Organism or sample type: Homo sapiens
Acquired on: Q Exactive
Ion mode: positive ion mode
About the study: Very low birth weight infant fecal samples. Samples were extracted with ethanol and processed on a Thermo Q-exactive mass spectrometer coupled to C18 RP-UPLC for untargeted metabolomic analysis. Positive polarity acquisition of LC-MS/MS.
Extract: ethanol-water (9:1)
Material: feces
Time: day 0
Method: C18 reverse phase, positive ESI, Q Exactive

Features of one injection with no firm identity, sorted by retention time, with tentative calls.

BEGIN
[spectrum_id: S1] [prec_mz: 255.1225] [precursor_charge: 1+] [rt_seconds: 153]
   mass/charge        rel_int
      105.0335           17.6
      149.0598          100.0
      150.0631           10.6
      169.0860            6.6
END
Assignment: [M+H]+ of C13H18O5, probably 2-[2-(2-hydroxyethoxy)ethoxy]ethyl benzoate, O=C(OCCOCCOCCO)c1ccccc1. Likely class: Benzene and substituted derivatives. Estimated probability 0.79.
Peak assignments: m/z 169.0860 C9H13O3+ (loss of C4H6O2) | m/z 149.0598 C9H9O2+ (piece *CCOC(=O)c1ccccc1) | m/z 105.0335 C7H5O+ benzoyl
Structure candidates for C13H18O5 [M+H]+, most likely first: 2-[2-(2-hydroxyethoxy)ethoxy]ethyl benzoate, O=C(OCCOCCOCCO)c1ccccc1 79% | not listed 21%

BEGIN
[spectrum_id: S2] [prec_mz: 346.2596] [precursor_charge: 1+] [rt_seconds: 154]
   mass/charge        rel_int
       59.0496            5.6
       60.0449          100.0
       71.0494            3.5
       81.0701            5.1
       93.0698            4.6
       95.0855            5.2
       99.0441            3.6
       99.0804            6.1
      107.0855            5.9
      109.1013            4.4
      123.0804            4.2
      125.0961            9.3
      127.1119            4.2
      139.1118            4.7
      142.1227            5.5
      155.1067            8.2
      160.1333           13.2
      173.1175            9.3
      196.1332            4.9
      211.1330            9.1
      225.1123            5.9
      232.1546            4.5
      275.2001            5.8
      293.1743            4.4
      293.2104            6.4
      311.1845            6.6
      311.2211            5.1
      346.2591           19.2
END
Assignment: Best ion formula, uncertain: C18H36NO5+. A better scan would help confirm this. Estimated probability 0.70.
Peak assignments: m/z 346.2591 C18H36NO5+ precursor | m/z 311.2211 C18H31O4+ (loss of H2O + NH3) | m/z 293.2104 C18H29O3+ (loss of 2 H2O + NH3) | m/z 275.2001 C18H27O2+ (loss of H9NO3) | m/z 232.1546 C11H22NO4+ | m/z 173.1175 C9H17O3+ | m/z 160.1333 C8H18NO2+ | m/z 155.1067 C9H15O2+ | m/z 139.1118 C9H15O+ | m/z 127.1119 C8H15O+ | m/z 125.0961 C8H13O+ | m/z 123.0804 C8H11O+ | m/z 109.1013 C8H13+ | m/z 107.0855 C8H11+ | m/z 99.0804 C6H11O+ | m/z 95.0855 C7H11+ | m/z 93.0698 C7H9+ | m/z 81.0701 C6H9+ | m/z 59.0496 C3H7O+

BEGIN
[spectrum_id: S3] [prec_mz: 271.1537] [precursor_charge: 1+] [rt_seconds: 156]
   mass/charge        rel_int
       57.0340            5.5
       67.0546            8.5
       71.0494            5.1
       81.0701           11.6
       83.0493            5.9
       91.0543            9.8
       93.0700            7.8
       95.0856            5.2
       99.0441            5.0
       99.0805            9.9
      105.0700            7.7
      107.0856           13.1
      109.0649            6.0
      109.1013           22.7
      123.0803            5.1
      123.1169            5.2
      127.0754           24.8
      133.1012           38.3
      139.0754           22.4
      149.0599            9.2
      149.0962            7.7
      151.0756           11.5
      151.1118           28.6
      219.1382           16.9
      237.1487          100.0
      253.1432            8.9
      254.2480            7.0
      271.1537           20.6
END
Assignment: Best ion formula, uncertain: C14H23O5+. A better scan would help confirm this. Estimated probability 0.71.
Peak assignments: m/z 271.1537 C14H23O5+ precursor | m/z 253.1432 C14H21O4+ (loss of H2O) | m/z 151.1118 C10H15O+ | m/z 151.0756 C9H11O2+ | m/z 149.0962 C10H13O+ | m/z 149.0599 C9H9O2+ | m/z 139.0754 C8H11O2+ | m/z 133.1012 C10H13+ | m/z 127.0754 C7H11O2+ | m/z 123.1169 C9H15+ | m/z 123.0803 C8H11O+ | m/z 109.1013 C8H13+ | m/z 109.0649 C7H9O+ | m/z 107.0856 C8H11+ | m/z 105.0700 C8H9+ | m/z 99.0805 C6H11O+ | m/z 99.0441 C5H7O2+ | m/z 95.0856 C7H11+ | m/z 93.0700 C7H9+ | m/z 91.0543 C7H7+ | m/z 83.0493 C5H7O+ | m/z 81.0701 C6H9+ | m/z 71.0494 C4H7O+ | m/z 67.0546 C5H7+ | m/z 57.0340 C3H5O+

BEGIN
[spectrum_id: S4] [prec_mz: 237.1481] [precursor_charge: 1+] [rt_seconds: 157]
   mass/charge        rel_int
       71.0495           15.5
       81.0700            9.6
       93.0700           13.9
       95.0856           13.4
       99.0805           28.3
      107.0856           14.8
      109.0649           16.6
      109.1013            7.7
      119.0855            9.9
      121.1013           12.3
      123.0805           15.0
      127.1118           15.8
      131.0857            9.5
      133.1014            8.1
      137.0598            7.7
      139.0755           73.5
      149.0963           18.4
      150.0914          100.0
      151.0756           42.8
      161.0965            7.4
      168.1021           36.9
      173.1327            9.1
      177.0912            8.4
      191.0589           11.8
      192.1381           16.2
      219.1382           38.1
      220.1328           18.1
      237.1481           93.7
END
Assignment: C14H21O3+; most likely C14H20O3 as [M+H]+. No structure assigned. Estimated probability 0.86.
Peak assignments: m/z 237.1481 C14H21O3+ precursor | m/z 219.1382 C14H19O2+ (loss of H2O) | m/z 177.0912 C11H13O2+ (loss of C3H8O) | m/z 173.1327 C13H17+ (loss of CH2O2 + H2O) | m/z 161.0965 C11H13O+ (loss of C3H8O2) | m/z 151.0756 C9H11O2+ (loss of C5H10O) | m/z 149.0963 C10H13O+ (loss of C4H8O2) | m/z 139.0755 C8H11O2+ (loss of C6H10O) | m/z 137.0598 C8H9O2+ | m/z 133.1014 C10H13+ | m/z 131.0857 C10H11+ | m/z 127.1118 C8H15O+ | m/z 123.0805 C8H11O+ | m/z 121.1013 C9H13+ | m/z 119.0855 C9H11+ | m/z 109.1013 C8H13+ | m/z 109.0649 C7H9O+ | m/z 107.0856 C8H11+ | m/z 99.0805 C6H11O+ | m/z 95.0856 C7H11+ | m/z 93.0700 C7H9+ | m/z 81.0700 C6H9+ | m/z 71.0495 C4H7O+

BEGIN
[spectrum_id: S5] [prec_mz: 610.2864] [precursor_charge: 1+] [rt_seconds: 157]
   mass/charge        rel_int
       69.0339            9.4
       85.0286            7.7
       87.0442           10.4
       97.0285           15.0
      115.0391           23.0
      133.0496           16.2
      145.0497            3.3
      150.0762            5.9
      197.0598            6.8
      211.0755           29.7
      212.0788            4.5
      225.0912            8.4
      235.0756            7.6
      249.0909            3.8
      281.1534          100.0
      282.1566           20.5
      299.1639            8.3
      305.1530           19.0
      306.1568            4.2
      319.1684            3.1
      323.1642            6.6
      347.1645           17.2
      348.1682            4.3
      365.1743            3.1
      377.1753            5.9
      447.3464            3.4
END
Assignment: [M+NH4]+ of C30H40O12; a weak lead is Aceroside III, OCC1(O)COC(OCC2OC(OC3CCCCc4ccc(O)c(c4)Oc4ccc(cc4)CC3)C(O)C(O)C2O)C1O or something close to it. Estimated probability 0.52.
Peak assignments: m/z 323.1642 C21H23O3+ | m/z 305.1530 C21H21O2+ | m/z 299.1639 C19H23O3+ | m/z 281.1534 C19H21O2+ | m/z 235.0756 C16H11O2+ | m/z 225.0912 C15H13O2+ | m/z 211.0755 C14H11O2+ | m/z 197.0598 C13H9O2+ | m/z 150.0762 C5H12NO4+ | m/z 133.0496 C5H9O4+ | m/z 115.0391 C5H7O3+ | m/z 97.0285 C5H5O2+ | m/z 87.0442 C4H7O2+ | m/z 85.0286 C4H5O2+ | m/z 69.0339 C4H5O+
Structure candidates for C30H40O12 [M+NH4]+, most likely first: Aceroside III, OCC1(O)COC(OCC2OC(OC3CCCCc4ccc(O)c(c4)Oc4ccc(cc4)CC3)C(O)C(O)C2O)C1O 34% | OCC1(O)COC(OCC2OC(OC3CCCCc4ccc(O)c(c4)Oc4cccc(c4)CC3)C(O)C(O)C2O)C1O 13% | not listed 53%

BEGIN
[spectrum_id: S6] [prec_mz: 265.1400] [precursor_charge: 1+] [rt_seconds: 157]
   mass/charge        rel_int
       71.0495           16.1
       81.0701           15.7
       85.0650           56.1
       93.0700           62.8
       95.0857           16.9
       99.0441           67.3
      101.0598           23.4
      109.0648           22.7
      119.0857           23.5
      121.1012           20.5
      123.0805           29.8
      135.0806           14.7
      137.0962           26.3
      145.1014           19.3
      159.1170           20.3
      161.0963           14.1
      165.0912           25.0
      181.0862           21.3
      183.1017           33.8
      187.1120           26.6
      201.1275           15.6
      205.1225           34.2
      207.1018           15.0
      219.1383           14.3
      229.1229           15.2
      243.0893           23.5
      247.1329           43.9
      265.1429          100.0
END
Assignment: Small ions: 121.1012 C9H13+, 95.0857 C7H11+, 93.0700 C7H9+, 81.0701 C6H9+, 71.0495 C4H7O+. Candidate ion formulas, none certain: C10H21N2O6+ (66% of fragment height).

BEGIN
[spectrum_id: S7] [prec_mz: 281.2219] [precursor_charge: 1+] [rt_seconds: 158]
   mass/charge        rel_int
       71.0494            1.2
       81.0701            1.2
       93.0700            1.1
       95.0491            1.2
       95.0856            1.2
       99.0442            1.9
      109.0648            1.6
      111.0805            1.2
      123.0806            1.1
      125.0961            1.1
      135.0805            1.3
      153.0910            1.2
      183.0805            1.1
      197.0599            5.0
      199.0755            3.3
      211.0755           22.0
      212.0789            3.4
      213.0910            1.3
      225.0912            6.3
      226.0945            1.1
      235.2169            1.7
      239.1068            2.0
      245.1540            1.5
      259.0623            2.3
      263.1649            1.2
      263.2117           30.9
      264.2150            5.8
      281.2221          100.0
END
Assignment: The ion is C16H29N2O2+. A better scan would help confirm this.

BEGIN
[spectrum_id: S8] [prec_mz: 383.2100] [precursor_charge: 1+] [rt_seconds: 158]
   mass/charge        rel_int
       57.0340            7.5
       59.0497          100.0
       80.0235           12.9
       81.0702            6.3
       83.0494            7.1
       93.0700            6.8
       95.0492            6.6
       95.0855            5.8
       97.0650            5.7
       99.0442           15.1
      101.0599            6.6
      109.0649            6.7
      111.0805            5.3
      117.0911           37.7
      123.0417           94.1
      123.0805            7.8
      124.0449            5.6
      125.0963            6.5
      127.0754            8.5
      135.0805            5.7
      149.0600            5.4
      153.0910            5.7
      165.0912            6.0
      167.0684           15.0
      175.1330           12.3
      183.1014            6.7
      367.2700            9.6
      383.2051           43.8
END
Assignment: Small ions: 95.0855 C7H11+, 93.0700 C7H9+, 83.0494 C5H7O+, 81.0702 C6H9+, 80.0235 C3H2N3+, 59.0497 C3H7O+, 57.0340 C3H5O+.

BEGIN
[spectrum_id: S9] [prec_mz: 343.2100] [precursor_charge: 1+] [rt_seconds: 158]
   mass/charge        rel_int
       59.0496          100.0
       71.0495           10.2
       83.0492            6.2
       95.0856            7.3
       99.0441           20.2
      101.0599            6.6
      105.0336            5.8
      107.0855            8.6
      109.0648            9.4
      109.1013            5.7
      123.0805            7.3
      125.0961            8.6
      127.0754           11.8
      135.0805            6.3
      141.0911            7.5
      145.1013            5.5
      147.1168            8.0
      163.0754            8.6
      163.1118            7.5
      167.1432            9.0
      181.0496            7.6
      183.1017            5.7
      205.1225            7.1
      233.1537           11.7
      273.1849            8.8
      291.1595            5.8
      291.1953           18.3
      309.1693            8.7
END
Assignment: Best ion formula, uncertain: C18H31O6+. Estimated probability 0.78.
Peak assignments: m/z 309.1693 C17H25O5+ (loss of CH6O) | m/z 291.1595 C17H23O4+ (loss of CH8O2) | m/z 233.1537 C15H21O2+ | m/z 183.1017 C10H15O3+ | m/z 181.0496 C9H9O4+ | m/z 167.1432 C11H19O+ | m/z 163.1118 C11H15O+ | m/z 163.0754 C10H11O2+ | m/z 147.1168 C11H15+ | m/z 145.1013 C11H13+ | m/z 141.0911 C8H13O2+ | m/z 135.0805 C9H11O+ | m/z 127.0754 C7H11O2+ | m/z 125.0961 C8H13O+ | m/z 123.0805 C8H11O+ | m/z 109.1013 C8H13+ | m/z 109.0648 C7H9O+ | m/z 107.0855 C8H11+ | m/z 105.0336 C7H5O+ | m/z 101.0599 C5H9O2+ | m/z 99.0441 C5H7O2+ | m/z 95.0856 C7H11+ | m/z 83.0492 C5H7O+ | m/z 71.0495 C4H7O+ | m/z 59.0496 C3H7O+

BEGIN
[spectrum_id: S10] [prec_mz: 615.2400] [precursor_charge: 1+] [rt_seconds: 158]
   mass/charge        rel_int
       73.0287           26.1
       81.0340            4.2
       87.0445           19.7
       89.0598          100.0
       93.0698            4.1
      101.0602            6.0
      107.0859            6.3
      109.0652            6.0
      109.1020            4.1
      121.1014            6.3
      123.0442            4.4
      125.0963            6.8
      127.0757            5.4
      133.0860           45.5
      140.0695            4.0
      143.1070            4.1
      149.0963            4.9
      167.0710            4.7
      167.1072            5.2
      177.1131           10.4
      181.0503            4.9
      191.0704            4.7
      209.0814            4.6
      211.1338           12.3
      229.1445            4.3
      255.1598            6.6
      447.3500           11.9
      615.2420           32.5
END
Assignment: Best ion formula, uncertain: C30H40NaO12+. Estimated probability 0.50.
Peak assignments: m/z 615.2420 C30H40NaO12+ precursor | m/z 255.1598 C14H23O4+ | m/z 229.1445 C12H21O4+ | m/z 211.1338 C12H19O3+ | m/z 209.0814 C11H13O4+ | m/z 191.0704 C11H11O3+ | m/z 181.0503 C9H9O4+ | m/z 177.1131 C8H17O4+ | m/z 167.1072 C10H15O2+ | m/z 167.0710 C9H11O3+ | m/z 149.0963 C10H13O+ | m/z 143.1070 C8H15O2+ | m/z 133.0860 C6H13O3+ | m/z 127.0757 C7H11O2+ | m/z 125.0963 C8H13O+ | m/z 123.0442 C7H7O2+ | m/z 121.1014 C9H13+ | m/z 109.1020 C8H13+ | m/z 109.0652 C7H9O+ | m/z 107.0859 C8H11+ | m/z 101.0602 C5H9O2+ | m/z 93.0698 C7H9+ | m/z 89.0598 C4H9O2+ | m/z 87.0445 C4H7O2+ | m/z 81.0340 C5H5O+ | m/z 73.0287 C3H5O2+

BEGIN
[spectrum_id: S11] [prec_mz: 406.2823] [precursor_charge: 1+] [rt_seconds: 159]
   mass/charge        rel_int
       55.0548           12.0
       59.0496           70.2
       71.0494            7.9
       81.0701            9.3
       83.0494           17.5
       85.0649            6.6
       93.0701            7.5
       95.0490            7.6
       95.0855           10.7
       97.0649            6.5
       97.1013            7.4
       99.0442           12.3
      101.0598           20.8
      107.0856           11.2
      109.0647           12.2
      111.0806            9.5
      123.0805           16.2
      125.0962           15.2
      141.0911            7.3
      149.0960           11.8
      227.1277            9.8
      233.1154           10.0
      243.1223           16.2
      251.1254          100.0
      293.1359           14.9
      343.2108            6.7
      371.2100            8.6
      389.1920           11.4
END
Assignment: Best ion formula, uncertain: C20H40NO7+. A better scan would help confirm this. Estimated probability 0.70.
Peak assignments: m/z 343.2108 C18H31O6+ (loss of C2H9NO) | m/z 149.0960 C10H13O+ | m/z 141.0911 C8H13O2+ | m/z 125.0962 C8H13O+ | m/z 123.0805 C8H11O+ | m/z 111.0806 C7H11O+ | m/z 109.0647 C7H9O+ | m/z 107.0856 C8H11+ | m/z 101.0598 C5H9O2+ | m/z 99.0442 C5H7O2+ | m/z 97.1013 C7H13+ | m/z 97.0649 C6H9O+ | m/z 95.0855 C7H11+ | m/z 95.0490 C6H7O+ | m/z 93.0701 C7H9+ | m/z 85.0649 C5H9O+ | m/z 83.0494 C5H7O+ | m/z 81.0701 C6H9+ | m/z 71.0494 C4H7O+ | m/z 59.0496 C3H7O+ | m/z 55.0548 C4H7+

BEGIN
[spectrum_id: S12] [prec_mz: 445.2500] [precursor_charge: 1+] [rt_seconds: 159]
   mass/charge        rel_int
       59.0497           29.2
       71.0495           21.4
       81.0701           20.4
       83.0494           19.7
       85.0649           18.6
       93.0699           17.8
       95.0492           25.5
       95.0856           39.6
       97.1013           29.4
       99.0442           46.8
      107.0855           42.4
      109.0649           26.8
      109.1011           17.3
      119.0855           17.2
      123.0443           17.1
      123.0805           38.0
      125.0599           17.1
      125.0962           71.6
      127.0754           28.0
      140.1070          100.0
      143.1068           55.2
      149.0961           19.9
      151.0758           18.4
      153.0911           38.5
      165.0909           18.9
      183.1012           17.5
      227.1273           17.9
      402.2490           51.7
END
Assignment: Small ions: 123.0443 C7H7O2+, 119.0855 C9H11+, 109.1011 C8H13+, 107.0855 C8H11+, 97.1013 C7H13+, 95.0856 C7H11+, 93.0699 C7H9+, 83.0494 C5H7O+, 81.0701 C6H9+, 71.0495 C4H7O+, 59.0497 C3H7O+. Candidate ion formulas, none certain: C28H33N2O3+ (94% of fragment height).

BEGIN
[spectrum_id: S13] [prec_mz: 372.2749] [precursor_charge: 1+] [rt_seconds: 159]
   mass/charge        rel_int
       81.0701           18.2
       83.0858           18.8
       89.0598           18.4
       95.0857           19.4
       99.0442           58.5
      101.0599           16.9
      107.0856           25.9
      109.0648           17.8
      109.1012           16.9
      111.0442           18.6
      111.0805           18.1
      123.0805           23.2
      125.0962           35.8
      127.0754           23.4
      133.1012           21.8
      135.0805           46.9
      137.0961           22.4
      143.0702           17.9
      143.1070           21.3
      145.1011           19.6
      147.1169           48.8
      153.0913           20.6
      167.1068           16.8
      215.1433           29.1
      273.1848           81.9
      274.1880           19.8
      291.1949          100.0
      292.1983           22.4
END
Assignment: C20H38NO5+; most likely C20H34O5 as [M+NH4]+. No structure assigned. A better scan would help confirm this. Estimated probability 0.78.
Peak assignments: m/z 291.1949 C18H27O3+ (loss of C2H11NO2) | m/z 273.1848 C18H25O2+ (loss of C2H13NO3) | m/z 167.1068 C10H15O2+ | m/z 153.0913 C9H13O2+ | m/z 147.1169 C11H15+ | m/z 145.1011 C11H13+ | m/z 143.1070 C8H15O2+ | m/z 143.0702 C7H11O3+ | m/z 137.0961 C9H13O+ | m/z 135.0805 C9H11O+ | m/z 133.1012 C10H13+ | m/z 127.0754 C7H11O2+ | m/z 125.0962 C8H13O+ | m/z 123.0805 C8H11O+ | m/z 111.0805 C7H11O+ | m/z 111.0442 C6H7O2+ | m/z 109.1012 C8H13+ | m/z 109.0648 C7H9O+ | m/z 107.0856 C8H11+ | m/z 101.0599 C5H9O2+ | m/z 99.0442 C5H7O2+ | m/z 95.0857 C7H11+ | m/z 83.0858 C6H11+ | m/z 81.0701 C6H9+

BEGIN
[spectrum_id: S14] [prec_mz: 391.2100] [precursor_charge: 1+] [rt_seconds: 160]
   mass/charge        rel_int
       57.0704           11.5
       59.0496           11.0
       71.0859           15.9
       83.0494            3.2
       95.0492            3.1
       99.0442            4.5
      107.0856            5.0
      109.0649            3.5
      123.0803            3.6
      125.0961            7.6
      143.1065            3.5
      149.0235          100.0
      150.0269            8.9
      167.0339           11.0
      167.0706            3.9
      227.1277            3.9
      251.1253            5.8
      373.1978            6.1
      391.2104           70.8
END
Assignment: Best ion formula, uncertain: C20H32NaO6+. Estimated probability 0.67.
Peak assignments: m/z 391.2104 C20H32NaO6+ precursor | m/z 373.1978 C20H30NaO5+ (loss of H2O) | m/z 251.1253 C12H20NaO4+ | m/z 167.0339 C8H7O4+ | m/z 149.0235 C8H5O3+ | m/z 125.0961 C8H13O+ | m/z 107.0856 C8H11+ | m/z 99.0442 C5H7O2+ | m/z 71.0859 C5H11+ | m/z 59.0496 C3H7O+ | m/z 57.0704 C4H9+

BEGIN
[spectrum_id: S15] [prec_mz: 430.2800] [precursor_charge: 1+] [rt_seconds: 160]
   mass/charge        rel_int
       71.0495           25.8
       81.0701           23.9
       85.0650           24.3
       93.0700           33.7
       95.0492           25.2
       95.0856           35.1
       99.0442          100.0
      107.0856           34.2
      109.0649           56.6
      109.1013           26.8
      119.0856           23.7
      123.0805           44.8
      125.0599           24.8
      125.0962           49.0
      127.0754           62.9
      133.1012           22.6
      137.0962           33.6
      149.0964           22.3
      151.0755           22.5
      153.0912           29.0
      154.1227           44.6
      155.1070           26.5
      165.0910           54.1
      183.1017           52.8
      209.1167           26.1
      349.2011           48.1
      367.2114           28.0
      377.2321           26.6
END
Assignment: The ion is C22H40NO7+. A better scan would help confirm this. Estimated probability 0.95.
Peak assignments: m/z 377.2321 C22H33O5+ (loss of 2 H2O + NH3) | m/z 367.2114 C20H31O6+ (loss of C2H9NO) | m/z 349.2011 C20H29O5+ (loss of C2H11NO2) | m/z 209.1167 C12H17O3+ | m/z 183.1017 C10H15O3+ | m/z 165.0910 C10H13O2+ | m/z 155.1070 C9H15O2+ | m/z 154.1227 C9H16NO+ | m/z 153.0912 C9H13O2+ | m/z 151.0755 C9H11O2+ | m/z 149.0964 C10H13O+ | m/z 137.0962 C9H13O+ | m/z 133.1012 C10H13+ | m/z 127.0754 C7H11O2+ | m/z 125.0962 C8H13O+ | m/z 125.0599 C7H9O2+ | m/z 123.0805 C8H11O+ | m/z 119.0856 C9H11+ | m/z 109.1013 C8H13+ | m/z 109.0649 C7H9O+ | m/z 107.0856 C8H11+ | m/z 99.0442 C5H7O2+ | m/z 95.0856 C7H11+ | m/z 95.0492 C6H7O+ | m/z 93.0700 C7H9+ | m/z 85.0650 C5H9O+ | m/z 81.0701 C6H9+ | m/z 71.0495 C4H7O+

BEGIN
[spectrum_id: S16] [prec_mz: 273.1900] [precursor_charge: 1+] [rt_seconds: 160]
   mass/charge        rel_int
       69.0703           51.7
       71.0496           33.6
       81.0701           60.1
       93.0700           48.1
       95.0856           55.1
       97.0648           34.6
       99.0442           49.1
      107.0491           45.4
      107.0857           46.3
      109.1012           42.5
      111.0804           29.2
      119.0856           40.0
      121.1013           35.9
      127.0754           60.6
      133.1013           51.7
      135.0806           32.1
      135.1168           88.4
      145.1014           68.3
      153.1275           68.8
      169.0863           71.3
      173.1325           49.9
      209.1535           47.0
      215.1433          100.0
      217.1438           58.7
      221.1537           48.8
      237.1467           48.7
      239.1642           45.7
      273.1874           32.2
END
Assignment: Small ions: 109.1012 C8H13+, 95.0856 C7H11+, 81.0701 C6H9+, 71.0496 C4H7O+, 69.0703 C5H9+.

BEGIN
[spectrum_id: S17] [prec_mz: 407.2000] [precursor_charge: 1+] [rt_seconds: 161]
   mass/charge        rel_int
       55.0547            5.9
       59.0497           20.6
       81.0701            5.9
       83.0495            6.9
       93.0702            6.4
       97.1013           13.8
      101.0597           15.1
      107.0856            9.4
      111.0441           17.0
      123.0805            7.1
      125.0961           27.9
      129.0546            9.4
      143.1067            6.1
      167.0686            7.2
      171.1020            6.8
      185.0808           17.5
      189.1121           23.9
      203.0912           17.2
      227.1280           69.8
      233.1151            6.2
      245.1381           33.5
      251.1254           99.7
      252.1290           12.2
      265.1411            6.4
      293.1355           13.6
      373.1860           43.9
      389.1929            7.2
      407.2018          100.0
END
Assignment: Small ions: 171.1020 C9H15O3+, 107.0856 C8H11+, 97.1013 C7H13+, 93.0702 C7H9+, 83.0495 C5H7O+, 81.0701 C6H9+, 59.0497 C3H7O+, 55.0547 C4H7+.

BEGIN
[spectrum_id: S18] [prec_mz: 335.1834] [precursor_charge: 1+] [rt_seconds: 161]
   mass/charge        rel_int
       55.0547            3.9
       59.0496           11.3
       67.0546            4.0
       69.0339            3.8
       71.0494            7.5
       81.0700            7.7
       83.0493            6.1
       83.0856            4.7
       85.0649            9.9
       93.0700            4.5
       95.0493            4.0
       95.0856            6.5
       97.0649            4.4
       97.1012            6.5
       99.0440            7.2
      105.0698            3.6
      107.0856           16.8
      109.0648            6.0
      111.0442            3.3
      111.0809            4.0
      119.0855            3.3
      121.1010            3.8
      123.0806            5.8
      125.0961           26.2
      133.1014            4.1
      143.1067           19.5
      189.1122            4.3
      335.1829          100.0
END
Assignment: Best ion formula, uncertain: C17H28NaO5+. A better scan would help confirm this. Estimated probability 0.80.
Peak assignments: m/z 335.1829 C17H28NaO5+ precursor | m/z 189.1122 C9H17O4+ | m/z 143.1067 C8H15O2+ | m/z 133.1014 C10H13+ | m/z 125.0961 C8H13O+ | m/z 123.0806 C8H11O+ | m/z 121.1010 C9H13+ | m/z 119.0855 C9H11+ | m/z 111.0809 C7H11O+ | m/z 111.0442 C6H7O2+ | m/z 109.0648 C7H9O+ | m/z 107.0856 C8H11+ | m/z 105.0698 C8H9+ | m/z 99.0440 C5H7O2+ | m/z 97.1012 C7H13+ | m/z 97.0649 C6H9O+ | m/z 95.0856 C7H11+ | m/z 95.0493 C6H7O+ | m/z 93.0700 C7H9+ | m/z 85.0649 C5H9O+ | m/z 83.0856 C6H11+ | m/z 83.0493 C5H7O+ | m/z 81.0700 C6H9+ | m/z 71.0494 C4H7O+ | m/z 69.0339 C4H5O+ | m/z 67.0546 C5H7+ | m/z 59.0496 C3H7O+ | m/z 55.0547 C4H7+

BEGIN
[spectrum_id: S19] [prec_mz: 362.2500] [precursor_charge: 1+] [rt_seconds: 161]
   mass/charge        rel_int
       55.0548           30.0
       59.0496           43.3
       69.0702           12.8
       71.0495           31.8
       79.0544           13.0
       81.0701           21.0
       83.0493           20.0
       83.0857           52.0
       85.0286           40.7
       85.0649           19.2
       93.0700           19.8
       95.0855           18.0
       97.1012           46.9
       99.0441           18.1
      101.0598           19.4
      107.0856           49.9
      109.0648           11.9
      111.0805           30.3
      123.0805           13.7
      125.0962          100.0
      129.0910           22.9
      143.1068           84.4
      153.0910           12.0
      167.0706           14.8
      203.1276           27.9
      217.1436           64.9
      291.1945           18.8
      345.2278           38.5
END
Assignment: Small ions: 107.0856 C8H11+, 97.1012 C7H13+, 95.0855 C7H11+, 93.0700 C7H9+, 85.0286 C4H5O2+, 83.0857 C6H11+, 81.0701 C6H9+, 79.0544 C6H7+, 71.0495 C4H7O+, 69.0702 C5H9+, 59.0496 C3H7O+, 55.0548 C4H7+.
